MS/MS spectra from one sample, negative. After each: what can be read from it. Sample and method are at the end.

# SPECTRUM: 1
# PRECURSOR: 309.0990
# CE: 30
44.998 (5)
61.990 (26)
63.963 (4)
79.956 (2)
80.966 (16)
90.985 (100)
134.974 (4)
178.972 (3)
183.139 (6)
Ion formula C12H21O7S-; adduct and structure open. Class: Fatty Acyls. This scan alone may not settle the call. (p = 0.98). RT 199 s.
Peaks: m/z 44.998 CHO2-; m/z 80.966 HO3S-; m/z 90.985 C2H3O2S-; m/z 134.974 C3H3O4S-; m/z 183.139 C11H19O2-

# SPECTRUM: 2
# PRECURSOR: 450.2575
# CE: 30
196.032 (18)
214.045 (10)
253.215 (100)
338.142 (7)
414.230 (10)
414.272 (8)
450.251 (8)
Tentatively the lipid LPE 16:1 (C21H42NO7P, [M-H]-). (p = 0.61). RT 194 s.
Peaks: m/z 253.215 C16H29O2-

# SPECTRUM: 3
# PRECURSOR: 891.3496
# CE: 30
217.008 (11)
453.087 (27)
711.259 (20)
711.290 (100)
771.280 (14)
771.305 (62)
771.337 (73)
Ion formula probably C40H59O22-. Another ion of the same compound would help confirm this. (p = 0.58). RT 206 s.
Peaks: m/z 711.290 C34H47O16-; m/z 771.305 C36H51O18-

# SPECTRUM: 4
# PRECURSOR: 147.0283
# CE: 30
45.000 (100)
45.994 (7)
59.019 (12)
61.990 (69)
Ion formula probably C5H7O5-. (p = 0.62). RT 196 s.
Peaks: m/z 45.000 CHO2-

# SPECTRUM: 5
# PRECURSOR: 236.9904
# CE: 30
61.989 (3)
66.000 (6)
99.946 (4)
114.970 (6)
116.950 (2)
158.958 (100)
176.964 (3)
Reads as inorganic or metal-containing ion. (p = 0.80). RT 197 s.

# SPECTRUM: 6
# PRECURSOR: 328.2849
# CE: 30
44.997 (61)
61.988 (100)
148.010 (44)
Ion formula probably C19H38NO3-. (p = 0.52) The spectrum may be mixed. RT 200 s.
Peaks: m/z 44.997 CHO2-

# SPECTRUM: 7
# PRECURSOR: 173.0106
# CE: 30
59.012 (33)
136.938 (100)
Ion formula probably C3H9O6S-. Another ion of the same compound would help confirm this. Some main peaks are unassigned, so the spectrum may be mixed. RT 194 s.

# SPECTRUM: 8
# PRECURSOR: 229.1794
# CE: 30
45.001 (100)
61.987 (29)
Ion formula probably C13H25O3-. This scan alone may not settle the call. Some main peaks are unassigned, so the spectrum may be mixed. RT 199 s.

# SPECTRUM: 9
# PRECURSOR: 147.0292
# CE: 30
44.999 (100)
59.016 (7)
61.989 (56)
Ion formula probably C5H7O5-. (p = 0.62). RT 197 s.
Peaks: m/z 44.999 CHO2-

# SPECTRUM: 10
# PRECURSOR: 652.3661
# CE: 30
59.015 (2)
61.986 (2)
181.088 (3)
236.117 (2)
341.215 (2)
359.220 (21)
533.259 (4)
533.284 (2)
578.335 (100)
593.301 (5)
Ion formula probably C34H54NO11-. (p = 0.57). RT 194 s.
Peaks: m/z 359.220 C22H31O4-; m/z 578.335 C31H48NO9- (loss of C3H6O2); m/z 593.301 C31H45O11- (loss of C3H9N)

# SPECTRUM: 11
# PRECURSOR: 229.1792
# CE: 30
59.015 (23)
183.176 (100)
Ion formula probably C13H25O3-. This scan alone may not settle the call. (p = 0.84). RT 199 s.
Peaks: m/z 59.015 C2H3O2-; m/z 183.176 C12H23O- (loss of CH2O2)

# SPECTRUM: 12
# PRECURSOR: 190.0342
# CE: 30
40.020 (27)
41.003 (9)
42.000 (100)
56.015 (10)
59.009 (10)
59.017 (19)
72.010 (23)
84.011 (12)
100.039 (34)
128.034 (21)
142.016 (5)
C6H8NO6-; most likely C6H9NO6 as [M-H]-. No structure assigned. (p = 0.83). RT 199 s.
Peaks: m/z 40.020 C2H2N-; m/z 41.003 C2HO-; m/z 42.000 CNO-; m/z 56.015 C2H2NO-; m/z 72.010 C2H2NO2-; m/z 84.011 C3H2NO2-; m/z 100.039 C4H6NO2- (loss of C2H2O4); m/z 128.034 C5H6NO3- (loss of CH2O3); m/z 142.016 C5H4NO4- (loss of CH4O2)
Ranked candidates for C6H9NO6 [M-H]-: 3-hydroxy-2-[(2-methoxy-2-oxoacetyl)amino]propanoic acid, COC(=O)C(=O)NC(CO)C(=O)O 0.12; Nitrilotriacetic acid, O=C(O)CN(CC(=O)O)CC(=O)O 0.03; none of these 0.85

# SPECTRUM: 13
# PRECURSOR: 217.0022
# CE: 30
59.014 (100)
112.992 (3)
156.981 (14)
Ion formula probably C7H6ClN2O4-. (p = 0.54). RT 194 s.
Peaks: m/z 59.014 C2H3O2-; m/z 156.981 C5H2ClN2O2- (loss of C2H4O2)

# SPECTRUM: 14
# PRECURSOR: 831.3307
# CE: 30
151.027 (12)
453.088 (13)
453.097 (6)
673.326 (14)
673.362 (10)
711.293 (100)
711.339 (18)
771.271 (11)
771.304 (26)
Ion formula probably C38H55O20-. This scan alone may not settle the call. (p = 0.81). RT 206 s.
Peaks: m/z 151.027 C4H7O6-; m/z 711.293 C34H47O16-; m/z 771.271 C35H47O19- (loss of C3H8O); m/z 771.304 C36H51O18- (loss of C2H4O2)

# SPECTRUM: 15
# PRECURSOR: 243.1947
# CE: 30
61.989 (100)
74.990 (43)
Ion formula probably C14H27O3-. This scan alone may not settle the call. Some main peaks are unassigned, so the spectrum may be mixed. The spectrum may be mixed. RT 195 s.

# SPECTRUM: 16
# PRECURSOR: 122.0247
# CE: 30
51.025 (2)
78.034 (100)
Tentatively nicotinic acid, O=C(O)c1cccnc1 (C6H5NO2, [M-H]-). (p = 0.52). RT 204 s.
Peaks: m/z 78.034 C5H4N- (loss of CO2)
Ranked candidates for C6H5NO2 [M-H]-: nicotinic acid, O=C(O)c1cccnc1 0.52; Isonicotinic acid, O=C(O)c1ccncc1 0.16; 5-cyanopent-2-ynoic acid, N#CCCC#CC(=O)O 0.05; none of these 0.27

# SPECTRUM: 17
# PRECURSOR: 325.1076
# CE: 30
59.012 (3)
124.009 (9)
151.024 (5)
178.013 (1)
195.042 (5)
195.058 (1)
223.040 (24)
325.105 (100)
Likely CC(C)(CO)C(O)C(=O)NCCC(=O)NCCS(=O)(=O)O (C11H22N2O7S, [M-H]-). (p = 0.77). RT 204 s.
Peaks: m/z 124.009 C2H6NO3S- taurine; m/z 195.058 C9H11N2OS-; m/z 223.040 C6H11N2O5S- from *C(=O)NCCC(=O)NCCS(=O)(=O)O; m/z 325.105 C11H21N2O7S- (precursor)
Ranked candidates for C11H22N2O7S [M-H]-: CC(C)(CO)C(O)C(=O)NCCC(=O)NCCS(=O)(=O)O 0.77; none of these 0.23

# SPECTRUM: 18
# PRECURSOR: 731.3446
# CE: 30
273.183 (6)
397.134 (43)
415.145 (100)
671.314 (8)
Ion formula probably C35H55O16-. RT 205 s.
Peaks: m/z 273.183 C18H25O2-; m/z 415.145 C15H27O13-

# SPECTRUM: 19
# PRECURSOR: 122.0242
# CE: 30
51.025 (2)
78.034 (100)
Tentatively nicotinic acid, O=C(O)c1cccnc1 (C6H5NO2, [M-H]-). (p = 0.52). RT 203 s.
Peaks: m/z 78.034 C5H4N- (loss of CO2)
Ranked candidates for C6H5NO2 [M-H]-: nicotinic acid, O=C(O)c1cccnc1 0.52; Isonicotinic acid, O=C(O)c1ccncc1 0.16; 5-cyanopent-2-ynoic acid, N#CCCC#CC(=O)O 0.05; none of these 0.27

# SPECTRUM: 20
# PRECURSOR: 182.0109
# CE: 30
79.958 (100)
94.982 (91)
C4H8NO5S-; most likely C4H9NO5S as [M-H]-. No structure assigned. (p = 0.97). RT 194 s.
Peaks: m/z 94.982 CH3O3S- (loss of C3H5NO2)

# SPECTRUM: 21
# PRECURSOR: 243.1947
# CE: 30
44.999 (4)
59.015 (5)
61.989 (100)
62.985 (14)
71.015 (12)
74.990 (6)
Ion formula probably C14H27O3-. This scan alone may not settle the call. Some main peaks are unassigned, so the spectrum may be mixed. RT 196 s.

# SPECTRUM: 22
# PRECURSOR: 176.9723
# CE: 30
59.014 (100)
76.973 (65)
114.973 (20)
Reads as inorganic or metal-containing ion. This scan alone may not settle the call. (p = 0.78). RT 199 s.

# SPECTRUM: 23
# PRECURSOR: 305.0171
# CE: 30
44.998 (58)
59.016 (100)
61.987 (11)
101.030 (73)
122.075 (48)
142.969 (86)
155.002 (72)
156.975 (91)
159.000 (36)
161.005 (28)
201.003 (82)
Ion formula probably C7H13O11S-. Another ion of the same compound would help confirm this. Some main peaks are unassigned, so the spectrum may be mixed. RT 197 s.

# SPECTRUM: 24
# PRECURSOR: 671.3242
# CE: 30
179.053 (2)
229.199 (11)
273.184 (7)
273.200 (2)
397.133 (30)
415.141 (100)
Ion formula probably C33H51O14-. RT 205 s.
Peaks: m/z 229.199 C17H25-; m/z 273.184 C18H25O2-; m/z 397.133 C15H25O12-; m/z 415.141 C15H27O13-

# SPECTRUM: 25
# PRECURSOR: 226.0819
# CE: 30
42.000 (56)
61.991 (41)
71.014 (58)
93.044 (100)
Ion formula probably C9H12N3O4-. (p = 0.60). RT 197 s.
Peaks: m/z 42.000 CNO-; m/z 71.014 C3H3O2-; m/z 93.044 C5H5N2-

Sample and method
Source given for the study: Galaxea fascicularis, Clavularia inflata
Mass spectrometer: ABI Sciex 6600 TripleTOF
Run details: treatment: heat stress (33 °C); method: HILIC, negative mode; material: whole coral holobiont; time: 72 h; chromatography: HILIC; ACQUITY UPLC BEH Amide (100 x 2.1mm,1.7um)
Title: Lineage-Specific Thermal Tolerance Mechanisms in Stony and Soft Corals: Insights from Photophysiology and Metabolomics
